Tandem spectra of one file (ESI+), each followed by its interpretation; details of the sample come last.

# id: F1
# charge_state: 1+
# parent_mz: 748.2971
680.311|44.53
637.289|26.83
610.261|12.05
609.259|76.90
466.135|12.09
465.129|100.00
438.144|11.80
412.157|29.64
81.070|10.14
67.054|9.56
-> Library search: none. Ranked ion formulas (unconfirmed): C44H43N3NaO7+, score 0.09. Small ions: 81.070 C6H9+, 67.054 C5H7+. Elutes at 660 s.

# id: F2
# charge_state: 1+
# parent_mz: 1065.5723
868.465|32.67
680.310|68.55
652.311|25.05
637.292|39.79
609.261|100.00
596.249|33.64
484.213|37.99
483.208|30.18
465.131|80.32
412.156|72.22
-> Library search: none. No confident formula. Elutes at 664 s.

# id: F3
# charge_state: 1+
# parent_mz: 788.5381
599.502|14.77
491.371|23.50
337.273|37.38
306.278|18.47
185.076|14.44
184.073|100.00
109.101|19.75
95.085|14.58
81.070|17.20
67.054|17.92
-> Likely the lipid PS 36:2 (C42H78NO10P, [M+H]+). This scan alone may not settle the call. Elutes at 722 s.

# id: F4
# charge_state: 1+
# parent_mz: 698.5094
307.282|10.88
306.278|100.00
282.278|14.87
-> Fragments: 306.278 C20H36NO+, 282.278 C18H36NO+. [M+H-H2O]+ of C39H74NO8P; a weak lead is LNAPE 16:0/N-18:2, CCCCCC=CCC=CCCCCCCCC(=O)NCCOP(=O)(O)OCC(O)COC(=O)CCCCCCCCCCCCCCC or something close to it. Elutes at 723 s.

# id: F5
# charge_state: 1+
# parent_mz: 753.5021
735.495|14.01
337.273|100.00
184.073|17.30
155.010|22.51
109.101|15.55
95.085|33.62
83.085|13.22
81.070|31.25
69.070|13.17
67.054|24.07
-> Tentative composition C40H75NaO9P+. This ion alone may not settle the call. Elutes at 724 s.

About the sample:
Organism or sample type: Alternaria
Acquired on: Q Exactive
Study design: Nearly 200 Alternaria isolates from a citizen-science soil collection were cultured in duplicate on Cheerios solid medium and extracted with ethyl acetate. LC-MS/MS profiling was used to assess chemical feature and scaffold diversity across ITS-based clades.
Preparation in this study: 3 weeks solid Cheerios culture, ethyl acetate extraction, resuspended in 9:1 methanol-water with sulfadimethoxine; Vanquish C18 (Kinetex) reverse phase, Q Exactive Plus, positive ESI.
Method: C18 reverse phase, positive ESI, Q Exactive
Time: 3 weeks
Extract: ethyl acetate
Material: fungal culture extract
Project: Chemical and Genetic Fungal Diversity
